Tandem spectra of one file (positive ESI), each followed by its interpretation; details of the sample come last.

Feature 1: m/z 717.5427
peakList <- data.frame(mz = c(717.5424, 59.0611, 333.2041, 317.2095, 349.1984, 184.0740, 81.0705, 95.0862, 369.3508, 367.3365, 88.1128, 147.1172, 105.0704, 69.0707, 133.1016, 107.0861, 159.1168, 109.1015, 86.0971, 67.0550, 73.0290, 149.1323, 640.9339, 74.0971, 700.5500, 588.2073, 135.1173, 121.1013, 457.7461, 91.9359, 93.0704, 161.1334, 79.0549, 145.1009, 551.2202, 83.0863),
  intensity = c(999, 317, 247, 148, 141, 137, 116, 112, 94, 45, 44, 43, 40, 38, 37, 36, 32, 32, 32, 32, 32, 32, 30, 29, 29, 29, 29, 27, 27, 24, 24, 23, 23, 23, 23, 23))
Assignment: Fragments with one fitting formula: 161.1334 C12H17+, 159.1168 C12H15+, 149.1323 C11H17+, 147.1172 C11H15+, 145.1009 C11H13+, 135.1173 C10H15+, 133.1016 C10H13+, 121.1013 C9H13+, 109.1015 C8H13+, 107.0861 C8H11+, 105.0704 C8H9+, 95.0862 C7H11+, 93.0704 C7H9+, 88.1128 C5H14N+, 86.0971 C5H12N+, 83.0863 C6H11+, 81.0705 C6H9+, 79.0549 C6H7+, 74.0971 C4H12N+, 73.0290 C3H5O2+, 69.0707 C5H9+, 67.0550 C5H7+, 59.0611 C2H7N2+. Formula: undetermined. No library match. Eluted at 9.7 min.

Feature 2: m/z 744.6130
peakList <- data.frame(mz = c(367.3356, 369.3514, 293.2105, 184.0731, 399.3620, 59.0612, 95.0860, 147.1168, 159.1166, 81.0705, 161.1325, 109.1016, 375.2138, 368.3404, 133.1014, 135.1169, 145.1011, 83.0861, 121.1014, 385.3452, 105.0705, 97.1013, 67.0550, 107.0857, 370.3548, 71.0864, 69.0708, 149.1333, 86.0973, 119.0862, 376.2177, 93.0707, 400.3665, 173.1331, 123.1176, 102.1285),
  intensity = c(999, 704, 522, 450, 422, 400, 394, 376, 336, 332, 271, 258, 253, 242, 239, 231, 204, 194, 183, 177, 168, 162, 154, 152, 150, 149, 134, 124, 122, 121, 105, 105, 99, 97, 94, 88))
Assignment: Fragments with one fitting formula: 173.1331 C13H17+, 161.1325 C12H17+, 159.1166 C12H15+, 149.1333 C11H17+, 147.1168 C11H15+, 145.1011 C11H13+, 135.1169 C10H15+, 133.1014 C10H13+, 123.1176 C9H15+, 121.1014 C9H13+, 119.0862 C9H11+, 109.1016 C8H13+, 107.0857 C8H11+, 105.0705 C8H9+, 102.1285 C6H16N+, 97.1013 C7H13+, 95.0860 C7H11+, 93.0707 C7H9+, 86.0973 C5H12N+, 83.0861 C6H11+, 81.0705 C6H9+, 71.0864 C5H11+, 69.0708 C5H9+, 67.0550 C5H7+, 59.0612 C2H7N2+. Formula: undetermined. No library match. Eluted at 10.3 min.

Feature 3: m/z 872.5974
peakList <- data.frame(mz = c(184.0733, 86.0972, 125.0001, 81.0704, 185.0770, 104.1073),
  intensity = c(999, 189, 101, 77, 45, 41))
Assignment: Fragments with one fitting formula: 86.0972 C5H12N+, 81.0704 C6H9+. Formula: undetermined. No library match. Eluted at 9.3 min.

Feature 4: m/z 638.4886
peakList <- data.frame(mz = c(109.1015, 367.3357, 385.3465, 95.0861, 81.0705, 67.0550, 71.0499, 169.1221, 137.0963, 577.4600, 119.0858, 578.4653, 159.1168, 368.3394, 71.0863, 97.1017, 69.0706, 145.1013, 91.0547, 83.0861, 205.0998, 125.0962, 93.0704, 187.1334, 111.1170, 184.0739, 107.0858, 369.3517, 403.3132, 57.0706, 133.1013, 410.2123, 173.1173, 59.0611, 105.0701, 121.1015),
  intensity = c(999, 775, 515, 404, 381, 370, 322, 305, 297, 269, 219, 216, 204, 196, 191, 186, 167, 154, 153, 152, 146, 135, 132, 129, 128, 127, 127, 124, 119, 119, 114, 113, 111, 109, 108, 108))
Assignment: Fragments with one fitting formula: 159.1168 C12H15+, 145.1013 C11H13+, 133.1013 C10H13+, 121.1015 C9H13+, 119.0858 C9H11+, 111.1170 C8H15+, 109.1015 C8H13+, 107.0858 C8H11+, 105.0701 C8H9+, 97.1017 C7H13+, 95.0861 C7H11+, 93.0704 C7H9+, 91.0547 C7H7+, 83.0861 C6H11+, 81.0705 C6H9+, 71.0863 C5H11+, 71.0499 C4H7O+, 69.0706 C5H9+, 67.0550 C5H7+, 59.0611 C2H7N2+, 57.0706 C4H9+. Possible markers: 91.0547 (benzyl or tropylium). Tentative formulas, best first: C39H64N3O4+ (96% of fragment height). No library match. Eluted at 10.4 min.

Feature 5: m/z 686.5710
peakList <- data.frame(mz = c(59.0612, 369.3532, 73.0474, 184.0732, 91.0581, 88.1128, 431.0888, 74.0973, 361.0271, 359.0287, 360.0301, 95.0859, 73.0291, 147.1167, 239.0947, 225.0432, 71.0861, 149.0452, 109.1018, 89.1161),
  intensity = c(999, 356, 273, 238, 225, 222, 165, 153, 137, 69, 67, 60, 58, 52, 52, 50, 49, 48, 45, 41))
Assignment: Fragments with one fitting formula: 147.1167 C11H15+, 95.0859 C7H11+, 88.1128 C5H14N+, 74.0973 C4H12N+, 73.0291 C3H5O2+, 59.0612 C2H7N2+. Formula: undetermined. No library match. Eluted at 9.3 min.

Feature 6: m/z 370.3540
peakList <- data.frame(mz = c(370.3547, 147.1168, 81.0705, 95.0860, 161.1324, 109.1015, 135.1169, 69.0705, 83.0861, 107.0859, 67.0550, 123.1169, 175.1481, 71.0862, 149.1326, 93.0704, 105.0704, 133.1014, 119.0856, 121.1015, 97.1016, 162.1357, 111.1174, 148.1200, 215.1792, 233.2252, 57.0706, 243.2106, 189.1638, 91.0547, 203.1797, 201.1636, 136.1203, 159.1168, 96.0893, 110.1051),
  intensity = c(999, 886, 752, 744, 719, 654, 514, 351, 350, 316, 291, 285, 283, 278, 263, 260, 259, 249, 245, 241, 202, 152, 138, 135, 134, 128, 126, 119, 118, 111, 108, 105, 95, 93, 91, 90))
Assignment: The ion is C27H45+. Class: Steroids and steroid derivatives. What was isolated is the M+1 isotope of that ion. (p = 0.98). Eluted at 9.6 min.

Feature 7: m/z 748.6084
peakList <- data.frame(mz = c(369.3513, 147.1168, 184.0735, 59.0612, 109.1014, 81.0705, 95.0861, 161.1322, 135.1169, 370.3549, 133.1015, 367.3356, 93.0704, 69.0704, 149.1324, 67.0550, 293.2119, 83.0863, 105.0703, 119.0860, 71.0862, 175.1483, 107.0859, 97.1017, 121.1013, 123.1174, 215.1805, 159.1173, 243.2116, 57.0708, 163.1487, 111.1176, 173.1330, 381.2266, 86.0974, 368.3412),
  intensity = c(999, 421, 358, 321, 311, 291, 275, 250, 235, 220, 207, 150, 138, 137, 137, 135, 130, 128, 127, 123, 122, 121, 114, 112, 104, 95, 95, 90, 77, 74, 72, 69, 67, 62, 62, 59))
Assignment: Fragments with one fitting formula: 173.1330 C13H17+, 163.1487 C12H19+, 161.1322 C12H17+, 159.1173 C12H15+, 149.1324 C11H17+, 147.1168 C11H15+, 135.1169 C10H15+, 133.1015 C10H13+, 123.1174 C9H15+, 121.1013 C9H13+, 119.0860 C9H11+, 111.1176 C8H15+, 109.1014 C8H13+, 107.0859 C8H11+, 105.0703 C8H9+, 97.1017 C7H13+, 95.0861 C7H11+, 93.0704 C7H9+, 86.0974 C5H12N+, 83.0863 C6H11+, 81.0705 C6H9+, 71.0862 C5H11+, 69.0704 C5H9+, 67.0550 C5H7+, 59.0612 C2H7N2+, 57.0708 C4H9+. Formula: undetermined. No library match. Eluted at 10.3 min.

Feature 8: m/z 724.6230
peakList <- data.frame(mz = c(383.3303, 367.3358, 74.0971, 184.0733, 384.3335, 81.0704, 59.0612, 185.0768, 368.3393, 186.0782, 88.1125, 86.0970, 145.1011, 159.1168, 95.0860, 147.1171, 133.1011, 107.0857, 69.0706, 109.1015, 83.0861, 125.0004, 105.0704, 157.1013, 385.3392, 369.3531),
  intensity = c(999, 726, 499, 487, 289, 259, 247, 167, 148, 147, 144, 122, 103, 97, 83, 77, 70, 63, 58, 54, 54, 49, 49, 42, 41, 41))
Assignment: Fragments with one fitting formula: 159.1168 C12H15+, 147.1171 C11H15+, 145.1011 C11H13+, 133.1011 C10H13+, 109.1015 C8H13+, 107.0857 C8H11+, 95.0860 C7H11+, 88.1125 C5H14N+, 86.0970 C5H12N+, 83.0861 C6H11+, 81.0704 C6H9+, 74.0971 C4H12N+, 69.0706 C5H9+, 59.0612 C2H7N2+. Formula: undetermined. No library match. Eluted at 9.6 min.

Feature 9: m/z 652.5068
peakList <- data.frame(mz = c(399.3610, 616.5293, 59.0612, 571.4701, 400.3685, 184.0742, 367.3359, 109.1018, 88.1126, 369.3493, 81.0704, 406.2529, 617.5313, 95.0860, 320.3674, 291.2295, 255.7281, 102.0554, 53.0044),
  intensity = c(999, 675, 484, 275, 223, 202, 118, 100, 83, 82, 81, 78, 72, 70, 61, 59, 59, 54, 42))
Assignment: Fragments with one fitting formula: 109.1018 C8H13+, 102.0554 C4H8NO2+, 95.0860 C7H11+, 88.1126 C5H14N+, 81.0704 C6H9+, 59.0612 C2H7N2+. Formula: undetermined. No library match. Eluted at 10.2 min.

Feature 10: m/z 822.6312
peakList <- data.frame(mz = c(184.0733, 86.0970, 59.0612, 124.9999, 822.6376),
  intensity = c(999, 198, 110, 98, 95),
  label = c(NA, "C5H12N+", NA, "C2H6O4P+", "precursor"))
Assignment: Likely the lipid PC O-40:5 (C48H88NO7P, [M+H]+). (p = 0.89). Eluted at 10.4 min.

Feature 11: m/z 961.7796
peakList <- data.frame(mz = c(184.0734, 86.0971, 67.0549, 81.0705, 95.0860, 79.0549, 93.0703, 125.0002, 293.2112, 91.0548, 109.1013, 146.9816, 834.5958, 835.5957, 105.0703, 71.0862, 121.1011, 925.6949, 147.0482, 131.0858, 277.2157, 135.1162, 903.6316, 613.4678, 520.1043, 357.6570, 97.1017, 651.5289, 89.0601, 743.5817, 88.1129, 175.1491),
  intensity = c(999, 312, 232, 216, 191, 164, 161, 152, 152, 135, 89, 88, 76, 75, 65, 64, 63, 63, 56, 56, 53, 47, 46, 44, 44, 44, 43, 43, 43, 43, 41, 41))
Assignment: Fragments with one fitting formula: 131.0858 C10H11+, 121.1011 C9H13+, 109.1013 C8H13+, 105.0703 C8H9+, 95.0860 C7H11+, 93.0703 C7H9+, 91.0548 C7H7+, 86.0971 C5H12N+, 81.0705 C6H9+, 79.0549 C6H7+, 71.0862 C5H11+, 67.0549 C5H7+. Formula: undetermined. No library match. Eluted at 9.5 min.

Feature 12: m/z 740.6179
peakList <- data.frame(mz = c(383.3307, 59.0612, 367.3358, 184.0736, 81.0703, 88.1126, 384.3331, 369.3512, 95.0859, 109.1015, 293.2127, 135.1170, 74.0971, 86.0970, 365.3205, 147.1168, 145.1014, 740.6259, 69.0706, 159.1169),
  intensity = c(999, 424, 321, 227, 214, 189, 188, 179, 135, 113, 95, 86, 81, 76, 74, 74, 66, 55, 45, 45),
  label = c("C27H43O+", NA, "C27H43+", NA, "C6H9+", NA, NA, "C27H45+", "C7H11+", "C8H13+", "C18H29O3+", "C10H15+", NA, NA, "C27H41+", "C11H15+", "C11H13+", "precursor", "C5H9+", "C12H15+"))
Assignment: Best ion formula, uncertain: C47H82NO5+. (p = 0.70). Eluted at 9.4 min.
Structure candidates for C47H78O5 [M+NH4]+, most likely first: CCCCCC(O)C=CC1C(O)CC(O)C1CC=CCCCC(=O)OC1CCC2(C)C(=CCC3C2CCC2(C)C(C(C)CCCC(C)C)CCC32)C1, p=16%; other, p=84%

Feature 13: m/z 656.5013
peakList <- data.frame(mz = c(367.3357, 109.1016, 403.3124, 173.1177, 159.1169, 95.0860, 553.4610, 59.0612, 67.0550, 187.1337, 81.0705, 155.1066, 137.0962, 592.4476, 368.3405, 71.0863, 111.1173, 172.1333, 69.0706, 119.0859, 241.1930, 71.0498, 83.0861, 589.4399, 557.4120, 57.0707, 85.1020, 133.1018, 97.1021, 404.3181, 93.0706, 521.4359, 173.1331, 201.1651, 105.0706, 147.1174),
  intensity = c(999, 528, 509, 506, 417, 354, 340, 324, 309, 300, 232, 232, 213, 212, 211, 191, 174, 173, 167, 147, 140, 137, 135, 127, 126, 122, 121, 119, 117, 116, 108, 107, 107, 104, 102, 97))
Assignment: Fragments with one fitting formula: 173.1331 C13H17+, 159.1169 C12H15+, 147.1174 C11H15+, 133.1018 C10H13+, 119.0859 C9H11+, 111.1173 C8H15+, 109.1016 C8H13+, 105.0706 C8H9+, 97.1021 C7H13+, 95.0860 C7H11+, 93.0706 C7H9+, 85.1020 C6H13+, 83.0861 C6H11+, 81.0705 C6H9+, 71.0863 C5H11+, 71.0498 C4H7O+, 69.0706 C5H9+, 67.0550 C5H7+, 59.0612 C2H7N2+, 57.0707 C4H9+. Formula: undetermined. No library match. Eluted at 9.9 min.

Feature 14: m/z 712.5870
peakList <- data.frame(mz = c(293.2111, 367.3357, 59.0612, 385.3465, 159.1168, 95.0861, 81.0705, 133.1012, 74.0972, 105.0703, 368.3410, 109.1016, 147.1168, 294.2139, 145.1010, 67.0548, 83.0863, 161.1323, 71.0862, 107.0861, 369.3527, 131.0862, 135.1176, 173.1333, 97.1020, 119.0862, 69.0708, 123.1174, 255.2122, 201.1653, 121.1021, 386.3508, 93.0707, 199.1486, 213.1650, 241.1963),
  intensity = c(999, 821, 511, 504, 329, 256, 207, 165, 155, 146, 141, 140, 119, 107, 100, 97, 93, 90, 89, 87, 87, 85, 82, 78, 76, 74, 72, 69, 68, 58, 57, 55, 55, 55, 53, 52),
  label = c("C18H29O3+", "C27H43+", NA, "C27H45O+", "C12H15+", "C7H11+", "C6H9+", "C10H13+", NA, "C8H9+", NA, "C8H13+", "C11H15+", NA, "C11H13+", "C5H7+", "C6H11+", "C12H17+", "C5H11+", "C8H11+", "C27H45+", "C10H11+", "C10H15+", "C13H17+", "C7H13+", "C9H11+", "C5H9+", "C9H15+", "C19H27+", "C15H21+", "C9H13+", NA, "C7H9+", "C15H19+", "C16H21+", "C18H25+"))
Assignment: Best ion formula, uncertain: C45H78NO5+. (p = 0.54). Eluted at 9.9 min.

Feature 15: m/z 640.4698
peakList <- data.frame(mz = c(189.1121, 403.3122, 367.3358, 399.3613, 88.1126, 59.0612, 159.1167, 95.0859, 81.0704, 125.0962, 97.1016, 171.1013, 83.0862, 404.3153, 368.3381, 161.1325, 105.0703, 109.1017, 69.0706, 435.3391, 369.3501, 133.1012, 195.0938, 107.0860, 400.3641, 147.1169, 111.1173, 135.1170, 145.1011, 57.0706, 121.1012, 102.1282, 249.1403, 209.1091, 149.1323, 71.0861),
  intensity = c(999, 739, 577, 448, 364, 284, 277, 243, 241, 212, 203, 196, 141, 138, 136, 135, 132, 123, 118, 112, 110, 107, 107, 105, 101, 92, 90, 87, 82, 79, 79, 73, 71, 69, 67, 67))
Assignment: Fragments with one fitting formula: 161.1325 C12H17+, 159.1167 C12H15+, 149.1323 C11H17+, 147.1169 C11H15+, 145.1011 C11H13+, 135.1170 C10H15+, 133.1012 C10H13+, 121.1012 C9H13+, 111.1173 C8H15+, 109.1017 C8H13+, 107.0860 C8H11+, 105.0703 C8H9+, 102.1282 C6H16N+, 97.1016 C7H13+, 95.0859 C7H11+, 88.1126 C5H14N+, 83.0862 C6H11+, 81.0704 C6H9+, 71.0861 C5H11+, 69.0706 C5H9+, 59.0612 C2H7N2+, 57.0706 C4H9+. Formula: undetermined. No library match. Eluted at 9.4 min.

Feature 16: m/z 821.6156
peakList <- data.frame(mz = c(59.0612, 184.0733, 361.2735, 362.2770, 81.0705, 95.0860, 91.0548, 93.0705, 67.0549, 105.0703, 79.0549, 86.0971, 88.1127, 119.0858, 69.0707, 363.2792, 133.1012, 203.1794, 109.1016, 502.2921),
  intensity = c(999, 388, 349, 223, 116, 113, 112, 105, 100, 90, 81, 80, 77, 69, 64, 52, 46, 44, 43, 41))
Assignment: Fragments with one fitting formula: 119.0858 C9H11+, 105.0703 C8H9+, 95.0860 C7H11+, 93.0705 C7H9+, 91.0548 C7H7+, 88.1127 C5H14N+, 86.0971 C5H12N+, 81.0705 C6H9+, 79.0549 C6H7+, 69.0707 C5H9+, 67.0549 C5H7+, 59.0612 C2H7N2+. Formula: undetermined. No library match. Eluted at 9.8 min.

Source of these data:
Organism or sample type: Homo sapiens
Preparation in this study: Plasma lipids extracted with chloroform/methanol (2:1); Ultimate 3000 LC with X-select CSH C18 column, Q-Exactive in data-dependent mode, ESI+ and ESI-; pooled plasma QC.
Extract: chloroform/methanol (2:1)
Material: plasma
Study: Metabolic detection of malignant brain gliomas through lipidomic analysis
Keywords: Malignant brain gliomas, Lipidomics
